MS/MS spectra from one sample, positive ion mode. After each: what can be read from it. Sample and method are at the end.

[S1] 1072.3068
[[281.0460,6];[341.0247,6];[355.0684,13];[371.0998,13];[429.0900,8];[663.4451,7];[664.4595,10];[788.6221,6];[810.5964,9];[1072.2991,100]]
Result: Reads as siloxane background ion. This scan alone may not settle the call. Confidence 0.93. Observed at 7.7 min.

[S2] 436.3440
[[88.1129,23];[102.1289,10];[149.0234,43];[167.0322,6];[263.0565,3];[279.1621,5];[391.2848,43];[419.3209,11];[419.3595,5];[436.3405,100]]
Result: Ion formula probably C26H46NO4+. Likely class: Benzene and substituted derivatives. This scan alone may not settle the call. Confidence 0.88. Observed at 14.4 min.
Fragment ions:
  149.0234: C8H5O3+
  391.2848: C24H39O4+ (loss of C2H7N)
  436.3405: precursor

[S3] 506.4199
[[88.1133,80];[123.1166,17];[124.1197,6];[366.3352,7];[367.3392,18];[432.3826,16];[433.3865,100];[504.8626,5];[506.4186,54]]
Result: Low-mass fragments fit 123.1166 C9H15+, 88.1133 C5H14N+. Formula: undetermined. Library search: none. Observed at 4.7 min.

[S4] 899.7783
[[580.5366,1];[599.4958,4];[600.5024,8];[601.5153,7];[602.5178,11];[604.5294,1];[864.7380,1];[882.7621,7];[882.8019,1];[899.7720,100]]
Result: Formula: undetermined. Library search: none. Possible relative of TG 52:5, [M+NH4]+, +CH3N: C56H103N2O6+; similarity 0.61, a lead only. Observed at 10.1 min.

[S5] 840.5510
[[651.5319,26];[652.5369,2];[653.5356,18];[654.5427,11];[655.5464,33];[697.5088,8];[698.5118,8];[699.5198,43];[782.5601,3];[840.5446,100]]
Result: Ion formula probably C47H80NNaO8P+. This ion alone may not settle the call. Confidence 0.60. Observed at 5.8 min.

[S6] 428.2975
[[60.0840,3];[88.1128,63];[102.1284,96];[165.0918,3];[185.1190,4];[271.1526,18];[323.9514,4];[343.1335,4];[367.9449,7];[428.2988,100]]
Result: Low-mass fragments fit 102.1284 C6H16N+, 88.1128 C5H14N+. Tentative formulas, best first: C23H42NO6+ (score 0.30, explains 58%). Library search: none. Observed at 14.1 min.

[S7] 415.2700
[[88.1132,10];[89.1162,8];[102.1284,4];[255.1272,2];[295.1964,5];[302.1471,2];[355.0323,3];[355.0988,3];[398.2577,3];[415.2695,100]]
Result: Low-mass fragments fit 102.1284 C6H16N+, 88.1132 C5H14N+. Formula: undetermined. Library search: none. Observed at 8.5 min.

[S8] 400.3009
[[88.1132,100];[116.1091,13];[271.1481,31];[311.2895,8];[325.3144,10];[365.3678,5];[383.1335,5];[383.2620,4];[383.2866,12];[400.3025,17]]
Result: Low-mass fragments fit 88.1132 C5H14N+. Tentative formulas, best first: C29H38N+ (score 0.18, explains 38%). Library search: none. Observed at 4.4 min.

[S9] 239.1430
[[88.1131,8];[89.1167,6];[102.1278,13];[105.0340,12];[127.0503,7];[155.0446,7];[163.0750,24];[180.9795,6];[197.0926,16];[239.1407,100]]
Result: Low-mass fragments fit 102.1278 C6H16N+, 88.1131 C5H14N+. Formula: undetermined. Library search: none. Observed at 14.3 min.

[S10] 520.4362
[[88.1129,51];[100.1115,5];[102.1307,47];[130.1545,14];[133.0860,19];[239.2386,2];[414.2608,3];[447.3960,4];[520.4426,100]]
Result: Low-mass fragments fit 100.1115 C6H14N+, 88.1129 C5H14N+. Formula: undetermined. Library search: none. Observed at 4.9 min.

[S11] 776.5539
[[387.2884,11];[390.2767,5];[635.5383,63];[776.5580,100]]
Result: Composition C45H79NO7P+; not identified further. Observed at 6.8 min.

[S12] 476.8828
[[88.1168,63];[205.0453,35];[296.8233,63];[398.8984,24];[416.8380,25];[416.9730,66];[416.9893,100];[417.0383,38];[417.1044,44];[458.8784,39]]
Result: Mass differences fit C6H12O6 to 296.8233. Formula: undetermined. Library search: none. Observed at 9.9 min.

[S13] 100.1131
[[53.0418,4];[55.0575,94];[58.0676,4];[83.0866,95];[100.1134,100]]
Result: Mass differences fit NH3 to 83.0866. Low-mass fragments fit 83.0866 C6H11+. Formula: undetermined. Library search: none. Observed at 8.3 min.

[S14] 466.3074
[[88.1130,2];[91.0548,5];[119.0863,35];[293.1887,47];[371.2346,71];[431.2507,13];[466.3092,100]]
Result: Low-mass fragments fit 119.0863 C9H11+, 91.0548 C7H7+. Tentative formulas, best first: C33H40NO+ (score 0.26, explains 72%); C25H44N3O3S+ (score 0.18, explains 75%); C26H45NO4P+ (score 0.10, explains 75%). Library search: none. Observed at 4.6 min.

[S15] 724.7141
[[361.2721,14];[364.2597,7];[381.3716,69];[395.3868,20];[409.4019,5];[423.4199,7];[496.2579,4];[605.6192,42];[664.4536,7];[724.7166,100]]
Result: Tentative formulas, best first: C46H94NO4+ (score 0.83, explains 62%). Under C46H94NO4+: fragment formulas: 605.6192 C41H81O2+, 423.4199 C28H55O2+, 409.4019 C27H53O2+, 395.3868 C26H51O2+, 381.3716 C25H49O2+. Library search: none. Observed at 10.6 min.

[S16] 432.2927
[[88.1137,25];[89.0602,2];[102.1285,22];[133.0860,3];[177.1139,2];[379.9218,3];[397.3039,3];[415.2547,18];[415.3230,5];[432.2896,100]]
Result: Low-mass fragments fit 102.1285 C6H16N+, 89.0602 C4H9O2+. Formula: undetermined. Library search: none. Observed at 12.6 min.

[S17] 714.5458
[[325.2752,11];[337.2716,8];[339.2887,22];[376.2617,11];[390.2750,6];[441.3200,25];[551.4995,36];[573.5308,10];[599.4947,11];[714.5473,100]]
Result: Ion C40H77NO7P+, likely [M+H]+ of C40H76NO7P; structure open. This scan alone may not settle the call. Confidence 0.72. Observed at 7.0 min.
Fragment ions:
  325.2752: C20H37O3+
  337.2716: C21H37O3+
  339.2887: C21H39O3+
  390.2750: C20H41NO4P+
  714.5473: precursor

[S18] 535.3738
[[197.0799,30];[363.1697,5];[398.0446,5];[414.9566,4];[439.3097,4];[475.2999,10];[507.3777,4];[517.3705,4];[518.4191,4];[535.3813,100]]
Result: Formula: undetermined. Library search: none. Observed at 9.5 min.

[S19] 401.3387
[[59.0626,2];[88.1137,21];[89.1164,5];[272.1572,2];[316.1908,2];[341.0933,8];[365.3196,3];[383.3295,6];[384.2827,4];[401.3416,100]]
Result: Mass differences fit H2O to 383.3295, 2 H2O to 365.3196. Formula: undetermined. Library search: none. Observed at 13.4 min.

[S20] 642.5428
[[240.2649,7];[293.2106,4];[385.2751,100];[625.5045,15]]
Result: Ion C41H72NO4+, likely [M+NH4]+ of C41H68O4; structure open. This scan alone may not settle the call. Confidence 0.92. Observed at 7.9 min.
Fragment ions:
  293.2106: C18H29O3+
  385.2751: C25H37O3+

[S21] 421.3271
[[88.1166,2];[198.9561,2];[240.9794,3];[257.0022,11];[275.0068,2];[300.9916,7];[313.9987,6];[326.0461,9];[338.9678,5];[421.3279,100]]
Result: Ion formula probably C24H46NaO4+. This ion alone may not settle the call. Observed at 3.7 min.

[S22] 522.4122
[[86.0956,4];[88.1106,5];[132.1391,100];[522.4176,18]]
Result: Low-mass fragments fit 132.1391 C7H18NO+. Tentative formulas, best first: C31H56NO5+ (score 0.50, explains 65%). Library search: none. Observed at 8.4 min.

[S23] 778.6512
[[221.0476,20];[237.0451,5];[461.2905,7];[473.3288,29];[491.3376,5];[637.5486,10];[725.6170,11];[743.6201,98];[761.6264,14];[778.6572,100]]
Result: Ion formula probably C47H88NO7+. This spectrum alone may not be enough to confirm it. Confidence 0.51. Observed at 8.9 min.
Fragment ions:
  743.6201: C47H83O6+ (loss of H2O + NH3)
  761.6264: C47H85O7+ (loss of NH3)
  778.6572: precursor

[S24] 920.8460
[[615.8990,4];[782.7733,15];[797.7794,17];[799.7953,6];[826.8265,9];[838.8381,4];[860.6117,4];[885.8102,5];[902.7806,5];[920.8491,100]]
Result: Mass differences fit H2O + NH3 to 885.8102. Formula: undetermined. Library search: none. Observed at 10.6 min.

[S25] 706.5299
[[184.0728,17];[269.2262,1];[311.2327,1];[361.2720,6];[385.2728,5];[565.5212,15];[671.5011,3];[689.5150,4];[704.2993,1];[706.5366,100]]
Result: Ion formula probably C38H77NO8P+. This scan alone may not settle the call. Confidence 0.73. Observed at 7.1 min.
Fragment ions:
  184.0728: C5H15NO4P+
  269.2262: C20H29+
  311.2327: C15H36O4P+
  361.2720: C23H37O3+
  565.5212: C36H69O4+ (loss of C2H8NO4P)
  671.5011: C38H72O7P+ (loss of H2O + NH3)
  689.5150: C38H74O8P+ (loss of NH3)
  706.5366: precursor

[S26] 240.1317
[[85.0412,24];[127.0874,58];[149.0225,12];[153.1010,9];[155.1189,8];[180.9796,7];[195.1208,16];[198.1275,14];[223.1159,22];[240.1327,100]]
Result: Low-mass fragments fit 155.1189 C8H15N2O+, 127.0874 C6H11N2O+. Formula: undetermined. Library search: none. Observed at 8.2 min.

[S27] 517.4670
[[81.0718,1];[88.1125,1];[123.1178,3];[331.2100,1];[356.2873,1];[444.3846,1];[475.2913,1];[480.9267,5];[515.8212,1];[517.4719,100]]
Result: Low-mass fragments fit 123.1178 C9H15+, 88.1125 C5H14N+. Formula: undetermined. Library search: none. Observed at 9.7 min.

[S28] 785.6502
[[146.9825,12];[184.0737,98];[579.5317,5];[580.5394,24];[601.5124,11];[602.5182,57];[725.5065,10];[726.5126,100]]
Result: Composition C45H90N2O6P+; not identified further. Observed at 7.3 min.

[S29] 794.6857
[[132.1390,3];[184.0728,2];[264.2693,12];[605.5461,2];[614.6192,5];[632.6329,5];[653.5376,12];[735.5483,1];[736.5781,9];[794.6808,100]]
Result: Ion C48H92NO7+, likely [M+H-H2O]+ of C48H93NO8; structure open. Confidence 0.81. Observed at 8.3 min.
Fragment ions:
  132.1390: C7H18NO+
  184.0728: C9H12O4+•
  264.2693: C18H34N+
  605.5461: C39H73O4+ (loss of C9H19NO3)
  614.6192: C42H80NO+ (loss of C6H12O6)
  632.6329: C42H82NO2+ (loss of C6H10O5)
  653.5376: C39H73O7+ (loss of C9H19N)
  794.6808: precursor

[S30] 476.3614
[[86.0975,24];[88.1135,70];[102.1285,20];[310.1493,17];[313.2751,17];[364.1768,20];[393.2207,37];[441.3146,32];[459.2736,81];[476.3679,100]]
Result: Low-mass fragments fit 102.1285 C6H16N+, 86.0975 C5H12N+. Commonly read as 86.0975 (leucine or isoleucine immonium), though other structures fit. Formula: undetermined. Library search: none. Observed at 13.3 min.

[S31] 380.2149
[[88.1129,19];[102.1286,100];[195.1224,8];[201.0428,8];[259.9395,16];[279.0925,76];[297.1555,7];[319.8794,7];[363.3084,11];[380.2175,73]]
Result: Low-mass fragments fit 102.1286 C6H16N+, 88.1129 C5H14N+. Formula: undetermined. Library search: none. Observed at 12.0 min.

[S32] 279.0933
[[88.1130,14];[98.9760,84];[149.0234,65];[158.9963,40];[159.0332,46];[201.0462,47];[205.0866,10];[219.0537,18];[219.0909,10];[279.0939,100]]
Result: Composition C18H16OP+; not identified further. Much of the strong signal is not assigned to this ion. Observed at 4.5 min.

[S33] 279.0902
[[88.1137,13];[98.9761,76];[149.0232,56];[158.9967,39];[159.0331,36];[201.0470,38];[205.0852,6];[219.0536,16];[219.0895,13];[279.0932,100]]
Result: Reads as metal adduct ion. Confidence 0.56. Observed at 8.2 min.

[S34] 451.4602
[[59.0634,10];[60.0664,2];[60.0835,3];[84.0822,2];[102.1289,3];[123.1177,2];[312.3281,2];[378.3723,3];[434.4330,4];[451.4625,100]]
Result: Ion C29H59N2O+, likely [M+H]+ of C29H58N2O; structure open. Observed at 4.3 min.

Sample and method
Run type: pooled QC
Data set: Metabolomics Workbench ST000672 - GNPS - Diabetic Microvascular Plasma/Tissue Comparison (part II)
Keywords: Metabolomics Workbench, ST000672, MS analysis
